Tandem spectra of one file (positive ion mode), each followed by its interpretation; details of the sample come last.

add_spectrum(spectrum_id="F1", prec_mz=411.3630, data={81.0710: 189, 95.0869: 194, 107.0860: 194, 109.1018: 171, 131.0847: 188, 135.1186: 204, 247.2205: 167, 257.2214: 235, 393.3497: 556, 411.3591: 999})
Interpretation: By mass alone: 109.1018 C8H13+, 107.0860 C8H11+, 81.0710 C6H9+. Eluted at 555 s.

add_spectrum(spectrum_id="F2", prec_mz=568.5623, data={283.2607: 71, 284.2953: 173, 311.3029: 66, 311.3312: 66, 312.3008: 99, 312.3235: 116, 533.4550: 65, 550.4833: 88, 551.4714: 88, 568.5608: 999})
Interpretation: Unknown. Eluted at 568 s.

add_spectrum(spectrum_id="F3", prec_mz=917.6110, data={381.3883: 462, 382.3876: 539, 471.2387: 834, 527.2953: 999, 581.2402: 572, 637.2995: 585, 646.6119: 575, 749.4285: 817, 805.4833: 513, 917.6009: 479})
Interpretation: No confident match or formula. Eluted at 564 s.

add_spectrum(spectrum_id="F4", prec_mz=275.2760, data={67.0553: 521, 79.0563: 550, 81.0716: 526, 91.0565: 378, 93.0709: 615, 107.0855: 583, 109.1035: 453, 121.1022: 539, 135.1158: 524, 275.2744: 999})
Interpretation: By mass alone: 121.1022 C9H13+, 93.0709 C7H9+, 67.0553 C5H7+. Eluted at 562 s.

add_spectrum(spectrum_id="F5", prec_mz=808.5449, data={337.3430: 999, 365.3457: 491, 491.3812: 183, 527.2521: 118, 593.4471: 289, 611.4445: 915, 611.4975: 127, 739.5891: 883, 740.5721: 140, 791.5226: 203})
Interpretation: Losses from the precursor: NH3 to 791.5226. Eluted at 531 s.

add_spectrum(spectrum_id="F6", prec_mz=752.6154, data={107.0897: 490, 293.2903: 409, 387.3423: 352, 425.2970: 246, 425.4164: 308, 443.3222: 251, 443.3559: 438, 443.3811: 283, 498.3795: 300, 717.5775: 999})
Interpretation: Losses from the precursor: H2O + NH3 to 717.5775. Eluted at 565 s.

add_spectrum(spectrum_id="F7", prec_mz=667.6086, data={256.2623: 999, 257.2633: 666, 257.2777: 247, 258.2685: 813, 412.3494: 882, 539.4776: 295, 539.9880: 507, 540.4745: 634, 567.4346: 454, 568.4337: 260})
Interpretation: Tentative composition C41H80NO5+. The selected precursor is its M+1 isotope peak. Eluted at 523 s.

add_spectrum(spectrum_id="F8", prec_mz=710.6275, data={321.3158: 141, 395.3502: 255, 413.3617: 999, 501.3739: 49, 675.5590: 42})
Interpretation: Tentative composition C43H84NO6+. Eluted at 515 s.

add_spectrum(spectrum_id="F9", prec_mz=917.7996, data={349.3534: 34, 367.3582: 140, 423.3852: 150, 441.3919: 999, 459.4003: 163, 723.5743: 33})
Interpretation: Tentative composition C54H109O10+. Another ion of the same compound would help confirm this. (p = 0.89). Eluted at 551 s.

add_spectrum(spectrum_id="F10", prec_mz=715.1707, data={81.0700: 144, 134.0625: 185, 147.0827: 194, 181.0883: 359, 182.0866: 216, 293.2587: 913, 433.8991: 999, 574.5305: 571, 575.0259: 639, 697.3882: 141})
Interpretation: By mass alone: 81.0700 C6H9+. Eluted at 533 s.

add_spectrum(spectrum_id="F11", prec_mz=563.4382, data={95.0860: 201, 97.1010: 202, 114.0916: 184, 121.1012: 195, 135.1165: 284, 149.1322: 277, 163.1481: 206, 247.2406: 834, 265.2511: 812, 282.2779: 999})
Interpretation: By mass alone: 163.1481 C12H19+, 149.1322 C11H17+, 135.1165 C10H15+. Eluted at 535 s.

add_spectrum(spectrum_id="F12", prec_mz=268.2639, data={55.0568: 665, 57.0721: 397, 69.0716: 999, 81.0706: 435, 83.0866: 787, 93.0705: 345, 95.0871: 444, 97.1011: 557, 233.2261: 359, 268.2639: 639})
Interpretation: Ion formula C17H34NO+; adduct and structure open. Likely class: Fatty Acyls. (p = 1.00). Eluted at 508 s.

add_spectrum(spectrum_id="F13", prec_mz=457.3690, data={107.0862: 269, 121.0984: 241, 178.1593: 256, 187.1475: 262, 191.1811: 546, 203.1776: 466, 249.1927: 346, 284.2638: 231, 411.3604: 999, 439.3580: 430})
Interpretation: Ion formula C30H49O3+; adduct and structure open. This scan alone may not settle the call. Eluted at 506 s.

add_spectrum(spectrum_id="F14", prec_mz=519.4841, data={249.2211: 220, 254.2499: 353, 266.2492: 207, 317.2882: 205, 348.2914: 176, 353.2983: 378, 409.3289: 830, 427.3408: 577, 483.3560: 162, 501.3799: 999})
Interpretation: Not annotated. Eluted at 489 s.

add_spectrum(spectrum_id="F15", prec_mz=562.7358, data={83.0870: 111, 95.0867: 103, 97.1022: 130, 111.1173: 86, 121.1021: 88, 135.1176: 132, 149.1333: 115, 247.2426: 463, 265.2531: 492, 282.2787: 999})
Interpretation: By mass alone: 149.1333 C11H17+, 135.1176 C10H15+, 97.1022 C7H13+. Eluted at 530 s.

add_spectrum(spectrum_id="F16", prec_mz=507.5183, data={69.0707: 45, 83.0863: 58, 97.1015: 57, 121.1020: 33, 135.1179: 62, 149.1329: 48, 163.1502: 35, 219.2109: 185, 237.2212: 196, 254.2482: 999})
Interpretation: By mass alone: 135.1179 C10H15+, 97.1015 C7H13+, 83.0863 C6H11+. Eluted at 494 s.

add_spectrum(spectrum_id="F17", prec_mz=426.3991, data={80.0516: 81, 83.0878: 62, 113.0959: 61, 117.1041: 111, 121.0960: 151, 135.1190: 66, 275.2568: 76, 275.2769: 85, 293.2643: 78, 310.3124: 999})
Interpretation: Unassigned. Eluted at 562 s.

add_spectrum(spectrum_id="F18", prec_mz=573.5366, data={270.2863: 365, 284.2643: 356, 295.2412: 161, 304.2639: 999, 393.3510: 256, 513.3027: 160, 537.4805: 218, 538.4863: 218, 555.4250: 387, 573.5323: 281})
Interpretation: Tentative composition C35H70N2NaO2+. Another ion of the same compound would help confirm this. Eluted at 543 s.

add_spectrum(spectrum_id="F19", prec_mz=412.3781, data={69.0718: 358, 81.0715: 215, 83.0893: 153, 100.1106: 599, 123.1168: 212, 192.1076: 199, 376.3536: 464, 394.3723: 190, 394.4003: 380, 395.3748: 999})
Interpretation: Tentative composition C25H50NO3+. This spectrum alone may not be enough to confirm it. Eluted at 549 s.

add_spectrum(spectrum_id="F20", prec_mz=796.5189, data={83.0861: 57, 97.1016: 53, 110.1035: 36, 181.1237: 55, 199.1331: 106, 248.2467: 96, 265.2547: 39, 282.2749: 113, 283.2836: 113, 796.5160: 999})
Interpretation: By mass alone: 97.1016 C7H13+, 83.0861 C6H11+. Eluted at 532 s.

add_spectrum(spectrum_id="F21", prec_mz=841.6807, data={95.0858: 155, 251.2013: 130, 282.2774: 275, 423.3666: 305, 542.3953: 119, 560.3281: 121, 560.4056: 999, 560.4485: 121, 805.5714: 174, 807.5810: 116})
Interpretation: By mass alone: 95.0858 C7H11+. Eluted at 538 s.

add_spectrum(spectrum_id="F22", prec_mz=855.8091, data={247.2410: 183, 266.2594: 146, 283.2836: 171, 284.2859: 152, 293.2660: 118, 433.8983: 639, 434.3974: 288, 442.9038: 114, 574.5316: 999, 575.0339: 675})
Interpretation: No confident match or formula. Eluted at 527 s.

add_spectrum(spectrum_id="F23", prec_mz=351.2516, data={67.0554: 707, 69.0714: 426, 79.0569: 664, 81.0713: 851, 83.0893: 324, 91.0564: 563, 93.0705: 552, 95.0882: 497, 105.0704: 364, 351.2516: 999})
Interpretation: Ion formula C19H36NaO4+; adduct and structure open. Another ion of the same compound would help confirm this. Eluted at 500 s.

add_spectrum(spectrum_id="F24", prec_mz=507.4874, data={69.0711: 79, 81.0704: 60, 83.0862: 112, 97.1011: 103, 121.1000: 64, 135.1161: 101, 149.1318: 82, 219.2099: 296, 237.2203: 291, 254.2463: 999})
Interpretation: Ion formula C32H63N2O2+; adduct and structure open. Eluted at 487 s.

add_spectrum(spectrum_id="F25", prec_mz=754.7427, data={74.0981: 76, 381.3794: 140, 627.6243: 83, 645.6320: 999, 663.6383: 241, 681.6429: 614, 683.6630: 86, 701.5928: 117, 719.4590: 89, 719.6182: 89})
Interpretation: Tentative formulas, best first: C51H96NO2+, score 0.21. Eluted at 555 s.

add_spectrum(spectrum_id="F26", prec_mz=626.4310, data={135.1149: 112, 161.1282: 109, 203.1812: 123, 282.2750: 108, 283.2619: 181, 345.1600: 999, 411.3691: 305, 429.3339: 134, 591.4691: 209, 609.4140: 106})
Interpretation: Unknown. Eluted at 535 s.

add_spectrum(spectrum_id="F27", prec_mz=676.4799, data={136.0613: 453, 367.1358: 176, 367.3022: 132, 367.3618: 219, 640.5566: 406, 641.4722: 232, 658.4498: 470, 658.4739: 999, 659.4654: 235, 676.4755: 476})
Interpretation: Tentative composition C39H66NO8+. Another ion of the same compound would help confirm this. Eluted at 568 s.

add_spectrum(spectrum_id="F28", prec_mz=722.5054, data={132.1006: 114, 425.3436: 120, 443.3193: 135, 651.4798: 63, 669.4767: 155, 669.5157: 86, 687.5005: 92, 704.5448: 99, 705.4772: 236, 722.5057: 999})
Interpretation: Tentative composition C37H72NO12+. This spectrum alone may not be enough to confirm it. Eluted at 517 s.

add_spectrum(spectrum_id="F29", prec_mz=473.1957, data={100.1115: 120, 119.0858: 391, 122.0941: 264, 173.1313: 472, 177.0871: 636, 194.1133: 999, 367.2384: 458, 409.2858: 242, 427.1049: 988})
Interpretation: By mass alone: 119.0858 C9H11+, 100.1115 C6H14N+. Eluted at 492 s.

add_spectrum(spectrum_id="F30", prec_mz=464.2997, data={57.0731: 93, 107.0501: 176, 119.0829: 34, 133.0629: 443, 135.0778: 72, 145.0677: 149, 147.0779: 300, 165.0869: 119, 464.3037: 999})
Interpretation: Tentative composition C26H42NO6+. This spectrum alone may not be enough to confirm it. Eluted at 494 s.

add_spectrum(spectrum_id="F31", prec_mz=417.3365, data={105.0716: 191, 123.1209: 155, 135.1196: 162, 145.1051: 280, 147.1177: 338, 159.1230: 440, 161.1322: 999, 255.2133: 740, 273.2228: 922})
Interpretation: Likely Tigogenin, CC1CCC2(OC1)OC1CC3C4CCC5CC(O)CCC5(C)C4CCC3(C)C1C2C or a close isomer (C27H44O3, [M+H]+). Likely class: Prenol lipids. This scan alone may not settle the call. (p = 0.82). Eluted at 544 s.
Possible structures for C27H44O3 [M+H]+ (probability): Tigogenin, CC1CCC2(OC1)OC1CC3C4CCC5CC(O)CCC5(C)C4CCC3(C)C1C2C: 0.37; CC1CCC2(OC1)OC1CC3C4CCC5CCC(O)CC5(C)C4CCC3(C)C1C2C: 0.08; Spirostan-23-ol, CC1COC2(OC3CC4C5CCC6CCCCC6(C)C5CCC4(C)C3C2C)C(O)C1: 0.04; CC1CCC2(OC1)OC1CC3C4CCC5CCCCC5(C)C4CC(O)C3(C)C1C2C: 0.04; none of these: 0.47

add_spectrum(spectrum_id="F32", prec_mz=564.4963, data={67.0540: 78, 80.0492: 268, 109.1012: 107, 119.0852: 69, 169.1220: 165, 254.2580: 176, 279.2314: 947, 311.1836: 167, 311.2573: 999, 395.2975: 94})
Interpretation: Tentative formulas, best first: C35H66NO4+, score 0.28. By mass alone: 109.1012 C8H13+, 80.0492 C5H6N+, 67.0540 C5H7+. Eluted at 487 s.

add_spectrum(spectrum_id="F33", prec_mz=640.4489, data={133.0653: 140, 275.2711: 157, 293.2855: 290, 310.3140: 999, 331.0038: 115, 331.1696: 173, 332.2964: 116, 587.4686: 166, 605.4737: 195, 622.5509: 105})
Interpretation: Unassigned. Eluted at 566 s.

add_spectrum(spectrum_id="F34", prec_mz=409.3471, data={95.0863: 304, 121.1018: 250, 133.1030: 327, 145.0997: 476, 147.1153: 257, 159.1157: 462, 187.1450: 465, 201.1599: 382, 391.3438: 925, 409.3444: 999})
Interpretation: Tentative composition C29H45O+. May be an in-source fragment. Eluted at 515 s.

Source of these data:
Source given for the study: unidentified soil organisms
Mass spectrometer: TripleTOF 5600
Material: soil
Method: positive mode, TripleTOF 5600
Dataset: Nitrogen deposition soil samples
Accession: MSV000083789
